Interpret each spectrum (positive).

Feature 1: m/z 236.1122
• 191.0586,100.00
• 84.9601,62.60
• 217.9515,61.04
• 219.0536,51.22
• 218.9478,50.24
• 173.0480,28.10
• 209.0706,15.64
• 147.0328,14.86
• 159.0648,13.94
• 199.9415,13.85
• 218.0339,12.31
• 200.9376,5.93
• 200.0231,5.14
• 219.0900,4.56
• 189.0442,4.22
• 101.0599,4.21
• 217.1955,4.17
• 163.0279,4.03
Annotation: C9H18NO6+; most likely C9H14O6 as [M+NH4]+. No structure assigned. Much of the strong signal is not assigned to this ion. It comes off at 79 s.

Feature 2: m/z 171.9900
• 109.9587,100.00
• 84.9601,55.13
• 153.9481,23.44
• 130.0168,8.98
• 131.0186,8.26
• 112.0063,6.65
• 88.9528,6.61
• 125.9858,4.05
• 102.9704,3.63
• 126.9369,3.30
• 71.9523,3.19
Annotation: Reads as inorganic or metal-containing ion. A better scan would help confirm this. It comes off at 74 s.

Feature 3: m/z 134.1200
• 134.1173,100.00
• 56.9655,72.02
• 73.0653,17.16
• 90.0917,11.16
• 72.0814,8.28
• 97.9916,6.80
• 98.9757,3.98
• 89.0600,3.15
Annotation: C6H16NO2+; most likely C6H15NO2 as [M+H]+. No structure assigned. It comes off at 74 s.

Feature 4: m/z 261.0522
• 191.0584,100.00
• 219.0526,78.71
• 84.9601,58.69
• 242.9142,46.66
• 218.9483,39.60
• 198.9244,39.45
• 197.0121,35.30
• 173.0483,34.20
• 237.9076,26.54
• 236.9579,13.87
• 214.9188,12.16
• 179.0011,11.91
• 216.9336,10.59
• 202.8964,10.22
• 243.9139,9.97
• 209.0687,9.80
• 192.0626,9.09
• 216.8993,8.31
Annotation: Likely iron adduct ion: FeC8H17N2O4+. It comes off at 82 s.

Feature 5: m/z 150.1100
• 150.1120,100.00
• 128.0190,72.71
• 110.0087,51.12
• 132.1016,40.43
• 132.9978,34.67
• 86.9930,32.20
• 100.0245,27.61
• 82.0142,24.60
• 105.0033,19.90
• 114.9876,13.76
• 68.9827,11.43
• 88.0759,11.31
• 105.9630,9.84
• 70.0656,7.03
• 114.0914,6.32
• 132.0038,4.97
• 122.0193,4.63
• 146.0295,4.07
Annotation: Unassigned. It comes off at 78 s.

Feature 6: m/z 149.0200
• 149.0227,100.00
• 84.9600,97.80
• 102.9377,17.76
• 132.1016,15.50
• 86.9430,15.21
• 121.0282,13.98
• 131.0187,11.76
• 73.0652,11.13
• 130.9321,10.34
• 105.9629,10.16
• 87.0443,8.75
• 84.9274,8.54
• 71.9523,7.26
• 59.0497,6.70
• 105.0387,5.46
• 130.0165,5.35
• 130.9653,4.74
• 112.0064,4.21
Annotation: Unknown. It comes off at 74 s.

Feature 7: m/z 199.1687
• 69.0704,100.00 C5H9+
• 111.1168,50.63 C8H15+ (loss of C4H8O2)
• 74.0969,15.04
• 84.9602,14.75
• 96.9612,11.07
• 128.9509,10.38
• 114.9715,9.89
• 98.9755,7.65
• 181.0348,7.07
• 83.0862,6.96 C6H11+
• 55.0548,4.13 C4H7+
• 95.0859,3.81
• 100.0759,3.75
• 159.0497,3.69
• 158.9610,3.65
• 121.1012,3.64
• 116.9861,3.61
• 158.0128,3.45
Annotation: C12H23O2+; most likely C12H22O2 as [M+H]+. No structure assigned. It comes off at 78 s.

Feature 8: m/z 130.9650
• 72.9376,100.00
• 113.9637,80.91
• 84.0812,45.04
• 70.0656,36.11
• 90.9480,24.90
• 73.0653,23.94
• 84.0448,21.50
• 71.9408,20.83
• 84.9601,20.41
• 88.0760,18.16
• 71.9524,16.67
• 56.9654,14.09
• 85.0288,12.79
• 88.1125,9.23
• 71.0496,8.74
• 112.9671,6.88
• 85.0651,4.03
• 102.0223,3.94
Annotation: Mass differences fit CH2O2 to 84.9601, C2H2O3 to 56.9654. It comes off at 83 s.

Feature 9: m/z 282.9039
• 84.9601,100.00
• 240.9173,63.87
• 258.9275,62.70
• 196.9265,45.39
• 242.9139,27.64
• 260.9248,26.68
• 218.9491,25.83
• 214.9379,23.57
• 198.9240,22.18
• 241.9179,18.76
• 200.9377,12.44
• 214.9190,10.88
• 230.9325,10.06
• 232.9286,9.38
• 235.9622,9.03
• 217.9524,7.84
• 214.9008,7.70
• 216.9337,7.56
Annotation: Likely iron adduct ion: FeC4H4N2O7Cl+. It comes off at 78 s.

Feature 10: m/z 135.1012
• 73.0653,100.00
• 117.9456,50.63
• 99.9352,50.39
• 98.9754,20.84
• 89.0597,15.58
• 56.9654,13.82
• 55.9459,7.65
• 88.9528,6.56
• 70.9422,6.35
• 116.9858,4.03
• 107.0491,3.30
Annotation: Likely 2-(2-Ethoxyethoxy)ethanol, CCOCCOCCO (C6H14O3, [M+H]+). It comes off at 74 s.

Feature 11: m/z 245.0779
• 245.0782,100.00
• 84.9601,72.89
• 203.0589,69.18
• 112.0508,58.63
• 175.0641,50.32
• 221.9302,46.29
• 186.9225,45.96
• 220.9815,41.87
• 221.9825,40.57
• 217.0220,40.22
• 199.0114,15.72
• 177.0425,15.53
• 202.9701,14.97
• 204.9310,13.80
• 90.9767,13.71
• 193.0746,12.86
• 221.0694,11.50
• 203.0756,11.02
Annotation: Best ion formula, uncertain: C12H14NaO4+. This ion alone may not settle the call. Much of the strong signal is not assigned to this ion. It comes off at 74 s.

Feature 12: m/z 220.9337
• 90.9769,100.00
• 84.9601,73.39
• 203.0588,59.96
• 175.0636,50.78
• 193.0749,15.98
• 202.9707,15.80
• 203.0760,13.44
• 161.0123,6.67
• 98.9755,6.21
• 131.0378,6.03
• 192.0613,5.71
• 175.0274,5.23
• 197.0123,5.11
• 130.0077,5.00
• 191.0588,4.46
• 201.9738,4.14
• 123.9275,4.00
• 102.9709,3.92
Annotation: Reads as inorganic or metal-containing ion. A better scan would help confirm this. It comes off at 77 s.

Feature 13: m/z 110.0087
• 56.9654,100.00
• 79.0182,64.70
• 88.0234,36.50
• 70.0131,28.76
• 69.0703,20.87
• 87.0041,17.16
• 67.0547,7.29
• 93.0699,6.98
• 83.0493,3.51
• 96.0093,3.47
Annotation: No annotation. It comes off at 83 s.

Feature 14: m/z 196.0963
• 168.0649,100.00 C8H10NO3+ (loss of C2H4)
• 196.0971,95.26 C10H14NO3+ (precursor)
• 161.0116,14.87
• 152.0568,13.32
• 124.0393,11.30 C6H6NO2+ (loss of C4H8O)
• 84.9602,10.32
• 89.0601,8.45 C4H9O2+
• 105.9631,7.64
• 169.0685,7.10
• 95.0859,4.12 C7H11+
• 177.1642,3.80
• 152.0691,3.41
Annotation: C10H14NO3+; most likely C10H14NO3 as [M]+. No structure assigned. It comes off at 82 s.
Structure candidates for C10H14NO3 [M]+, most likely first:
  13% CCOC(=O)c1ccc[n+](CCO)c1 (in silico)
  7% CCOC(=O)c1cc[n+](CCO)cc1 (in silico)
  80% other

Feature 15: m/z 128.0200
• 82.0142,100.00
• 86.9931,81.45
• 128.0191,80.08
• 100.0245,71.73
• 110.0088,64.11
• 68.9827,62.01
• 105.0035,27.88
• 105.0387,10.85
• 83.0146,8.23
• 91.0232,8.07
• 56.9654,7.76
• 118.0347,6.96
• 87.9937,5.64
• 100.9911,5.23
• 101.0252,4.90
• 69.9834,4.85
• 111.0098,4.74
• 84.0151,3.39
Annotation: Likely magnesium adduct ion: MgC3H6NO3+. It comes off at 75 s.

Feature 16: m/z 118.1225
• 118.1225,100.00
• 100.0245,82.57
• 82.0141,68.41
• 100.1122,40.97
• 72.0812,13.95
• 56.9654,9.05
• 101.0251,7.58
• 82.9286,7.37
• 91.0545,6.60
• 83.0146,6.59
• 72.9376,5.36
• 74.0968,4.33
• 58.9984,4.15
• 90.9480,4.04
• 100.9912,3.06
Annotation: Composition C6H16NO+; not identified further. It comes off at 77 s.

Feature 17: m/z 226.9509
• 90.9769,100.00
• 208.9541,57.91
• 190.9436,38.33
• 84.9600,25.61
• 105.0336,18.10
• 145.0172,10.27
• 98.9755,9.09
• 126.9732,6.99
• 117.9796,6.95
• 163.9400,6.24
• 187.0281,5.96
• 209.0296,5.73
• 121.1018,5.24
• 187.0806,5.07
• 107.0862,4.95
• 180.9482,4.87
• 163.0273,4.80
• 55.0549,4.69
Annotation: Reads as inorganic or metal-containing ion. A better scan would help confirm this. It comes off at 77 s.

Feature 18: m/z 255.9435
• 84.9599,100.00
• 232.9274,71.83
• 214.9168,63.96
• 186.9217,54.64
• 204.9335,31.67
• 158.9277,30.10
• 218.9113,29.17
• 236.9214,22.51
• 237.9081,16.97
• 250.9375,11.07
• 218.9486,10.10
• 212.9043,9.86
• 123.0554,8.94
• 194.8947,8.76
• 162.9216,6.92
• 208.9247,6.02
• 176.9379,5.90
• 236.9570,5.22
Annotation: Reads as inorganic or metal-containing ion. It comes off at 76 s.

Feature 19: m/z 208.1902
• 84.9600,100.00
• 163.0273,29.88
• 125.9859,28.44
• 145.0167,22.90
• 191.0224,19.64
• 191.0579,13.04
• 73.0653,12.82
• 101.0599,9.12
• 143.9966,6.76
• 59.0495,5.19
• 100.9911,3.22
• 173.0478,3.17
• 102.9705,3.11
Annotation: Best ion formula, uncertain: C10H26NO3+. A better scan would help confirm this. Much of the strong signal is not assigned to this ion. It comes off at 81 s.

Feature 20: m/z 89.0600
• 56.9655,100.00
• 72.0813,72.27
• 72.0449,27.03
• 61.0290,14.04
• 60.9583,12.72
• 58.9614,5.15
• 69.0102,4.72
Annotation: Best ion formula, uncertain: C4H9O2+. A better scan would help confirm this. Much of the strong signal is not assigned to this ion. It comes off at 81 s.

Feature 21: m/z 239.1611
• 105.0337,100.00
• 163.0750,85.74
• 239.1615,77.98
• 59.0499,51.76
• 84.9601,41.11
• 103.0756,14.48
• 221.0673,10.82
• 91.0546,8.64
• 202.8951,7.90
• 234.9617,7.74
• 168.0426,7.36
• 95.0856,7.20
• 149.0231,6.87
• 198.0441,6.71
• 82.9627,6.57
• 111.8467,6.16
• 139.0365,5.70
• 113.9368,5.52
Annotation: Best ion formula, uncertain: C12H24NaO3+. The call may need more than this one scan. It comes off at 80 s.

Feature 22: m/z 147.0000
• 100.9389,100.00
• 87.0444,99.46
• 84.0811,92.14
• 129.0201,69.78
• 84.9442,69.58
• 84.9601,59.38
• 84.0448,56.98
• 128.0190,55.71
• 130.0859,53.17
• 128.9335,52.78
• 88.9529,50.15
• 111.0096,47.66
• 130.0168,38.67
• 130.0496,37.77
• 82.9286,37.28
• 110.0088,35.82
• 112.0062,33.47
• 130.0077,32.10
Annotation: No confident match or formula. It comes off at 81 s.

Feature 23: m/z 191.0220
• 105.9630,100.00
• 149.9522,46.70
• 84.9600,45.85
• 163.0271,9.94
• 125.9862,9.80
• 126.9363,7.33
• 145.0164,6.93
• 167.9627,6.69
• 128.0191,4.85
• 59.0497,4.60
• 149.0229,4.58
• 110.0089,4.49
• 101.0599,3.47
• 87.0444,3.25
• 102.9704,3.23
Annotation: Likely calcium adduct ion: CaC5H11O5+. It comes off at 79 s.

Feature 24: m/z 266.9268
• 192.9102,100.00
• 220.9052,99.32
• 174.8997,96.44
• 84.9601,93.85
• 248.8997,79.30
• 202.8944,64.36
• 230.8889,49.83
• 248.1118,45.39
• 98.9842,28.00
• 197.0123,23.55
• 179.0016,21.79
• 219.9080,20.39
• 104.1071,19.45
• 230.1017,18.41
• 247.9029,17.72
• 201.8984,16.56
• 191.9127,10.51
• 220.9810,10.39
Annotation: Reads as inorganic or metal-containing ion. It comes off at 78 s.

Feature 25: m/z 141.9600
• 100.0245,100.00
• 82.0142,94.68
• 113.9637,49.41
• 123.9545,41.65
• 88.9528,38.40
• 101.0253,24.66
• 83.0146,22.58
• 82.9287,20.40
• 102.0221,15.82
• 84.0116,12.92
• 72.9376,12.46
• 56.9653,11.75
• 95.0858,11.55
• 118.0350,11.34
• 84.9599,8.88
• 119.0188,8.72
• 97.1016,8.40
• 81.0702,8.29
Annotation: Unassigned. It comes off at 75 s.

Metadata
Listed for the study as a whole: Bacteria, Fungi
Acquired on: Q Exactive Plus
Preparation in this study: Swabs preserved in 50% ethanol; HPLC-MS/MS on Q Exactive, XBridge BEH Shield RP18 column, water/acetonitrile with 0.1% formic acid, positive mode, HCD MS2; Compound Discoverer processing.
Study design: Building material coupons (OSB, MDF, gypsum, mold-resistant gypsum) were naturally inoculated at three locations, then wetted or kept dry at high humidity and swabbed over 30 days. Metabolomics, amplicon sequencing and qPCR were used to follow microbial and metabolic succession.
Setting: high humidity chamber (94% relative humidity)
Material: building material coupon swab
Data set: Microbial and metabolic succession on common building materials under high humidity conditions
